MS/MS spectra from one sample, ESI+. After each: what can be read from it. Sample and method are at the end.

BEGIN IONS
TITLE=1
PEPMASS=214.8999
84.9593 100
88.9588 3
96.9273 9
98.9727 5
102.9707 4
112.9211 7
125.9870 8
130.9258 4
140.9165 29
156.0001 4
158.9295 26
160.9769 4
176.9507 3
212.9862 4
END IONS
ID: Likely inorganic or metal-containing ion. Eluted at 45 s.

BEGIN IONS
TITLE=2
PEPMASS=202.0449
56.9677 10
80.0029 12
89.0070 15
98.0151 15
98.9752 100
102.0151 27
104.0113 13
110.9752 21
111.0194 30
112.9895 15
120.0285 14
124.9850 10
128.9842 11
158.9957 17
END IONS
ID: Likely calcium adduct ion: CaC6H14N2OS+. Eluted at 48 s.

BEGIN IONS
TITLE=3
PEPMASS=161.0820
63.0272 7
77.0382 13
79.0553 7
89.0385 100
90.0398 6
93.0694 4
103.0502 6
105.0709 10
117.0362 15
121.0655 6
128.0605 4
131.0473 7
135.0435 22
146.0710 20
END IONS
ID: [M+H]+ of C8H8N4, probably hydralazine, NN=c1[nH]ncc2ccccc12. A better scan would help confirm this. Eluted at 165 s.
Peak formulas, by exact mass: 77.0382 = C6H5+ phenyl | 79.0553 = C6H7+ (C2H2N4 lost)
Ranked candidates for C8H8N4 [M+H]+: hydralazine, NN=c1[nH]ncc2ccccc12, p=73% | not listed, p=27%

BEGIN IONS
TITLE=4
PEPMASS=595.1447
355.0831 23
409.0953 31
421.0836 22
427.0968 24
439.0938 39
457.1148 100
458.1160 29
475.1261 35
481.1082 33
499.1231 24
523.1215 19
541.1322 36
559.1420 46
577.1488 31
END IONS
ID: Best ion formula, uncertain: C30H27O13+. Eluted at 261 s.
Peak formulas, by exact mass: 457.1148 = C23H21O10+ | 475.1261 = C23H23O11+ | 481.1082 = C25H21O10+ | 499.1231 = C25H23O11+ (C5H4O2 lost) | 523.1215 = C27H23O11+ (C3H4O2 lost) | 541.1322 = C27H25O12+ (C3H2O lost)

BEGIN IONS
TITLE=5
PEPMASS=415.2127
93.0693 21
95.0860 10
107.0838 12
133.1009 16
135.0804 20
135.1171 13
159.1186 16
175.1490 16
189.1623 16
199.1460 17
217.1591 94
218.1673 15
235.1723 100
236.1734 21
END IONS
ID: Best ion formula, uncertain: C24H31O6+. Eluted at 372 s.
Peak formulas, by exact mass: 93.0693 = C7H9+ | 95.0860 = C7H11+ | 107.0838 = C8H11+ | 133.1009 = C10H13+ | 135.0804 = C9H11O+ | 135.1171 = C10H15+ | 175.1490 = C13H19+ | 189.1623 = C14H21+ | 199.1460 = C15H19+ | 217.1591 = C15H21O+

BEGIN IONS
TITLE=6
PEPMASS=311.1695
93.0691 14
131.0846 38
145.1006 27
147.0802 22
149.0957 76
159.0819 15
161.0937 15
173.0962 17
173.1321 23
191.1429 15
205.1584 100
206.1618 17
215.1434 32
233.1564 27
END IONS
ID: Best ion formula, uncertain: C14H23N4O4+. The call may need more than this one scan. Eluted at 429 s.
Peak formulas, by exact mass: 93.0691 = C7H9+ | 131.0846 = C10H11+ | 145.1006 = C11H13+ | 147.0802 = C10H11O+ | 149.0957 = C10H13O+ | 159.0819 = C11H11O+ | 173.0962 = C12H13O+

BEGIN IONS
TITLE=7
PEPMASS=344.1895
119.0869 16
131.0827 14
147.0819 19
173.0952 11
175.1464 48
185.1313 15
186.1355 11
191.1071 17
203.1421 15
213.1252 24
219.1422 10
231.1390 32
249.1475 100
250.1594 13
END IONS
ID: Best ion formula, uncertain: C13H30NO9+. The call may need more than this one scan. Much of the strong signal is not assigned to this ion. Eluted at 467 s.

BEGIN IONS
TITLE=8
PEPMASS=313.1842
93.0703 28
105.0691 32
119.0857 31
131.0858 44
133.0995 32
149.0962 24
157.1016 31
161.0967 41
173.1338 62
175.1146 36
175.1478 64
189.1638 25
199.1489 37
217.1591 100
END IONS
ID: Best ion formula, uncertain: C13H29O8+. The call may need more than this one scan. Eluted at 503 s.
Peak formulas, by exact mass: 93.0703 = C7H9+ | 105.0691 = C8H9+ | 119.0857 = C9H11+ | 131.0858 = C10H11+ | 133.0995 = C10H13+ | 149.0962 = C10H13O+ | 157.1016 = C12H13+ | 161.0967 = C11H13O+

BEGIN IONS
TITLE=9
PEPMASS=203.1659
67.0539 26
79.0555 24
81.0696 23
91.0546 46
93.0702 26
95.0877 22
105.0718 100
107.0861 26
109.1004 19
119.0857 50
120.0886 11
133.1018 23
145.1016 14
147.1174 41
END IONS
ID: Ion formula C11H23O3+; adduct and structure open. Eluted at 958 s.
Peak formulas, by exact mass: 67.0539 = C5H7+ | 79.0555 = C6H7+ | 81.0696 = C6H9+ | 91.0546 = C7H7+ | 93.0702 = C7H9+ | 107.0861 = C8H11+ (C3H12O3 lost) | 109.1004 = C8H13+ (C3H10O3 lost) | 119.0857 = C9H11+ (C2H12O3 lost) | 133.1018 = C10H13+ (CH10O3 lost)

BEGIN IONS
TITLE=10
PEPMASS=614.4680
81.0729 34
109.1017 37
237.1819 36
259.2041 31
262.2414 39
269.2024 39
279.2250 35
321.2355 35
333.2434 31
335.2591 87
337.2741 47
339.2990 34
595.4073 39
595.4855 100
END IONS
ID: Best ion formula, uncertain: C35H65O8+. The selected precursor is its M+1 isotope peak. Eluted at 1411 s.

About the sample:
Organism: Eremophila scoparia
Instrument: micrOTOF-Q II
Study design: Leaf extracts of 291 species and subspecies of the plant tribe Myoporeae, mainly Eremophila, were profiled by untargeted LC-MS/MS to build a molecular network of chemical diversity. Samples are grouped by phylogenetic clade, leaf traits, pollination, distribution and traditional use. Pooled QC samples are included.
Setting: eremean
Material: leaf extract
Phylogenetic clade: h3
Title: Plant tribe Myoporeae: 291 species and subspecies
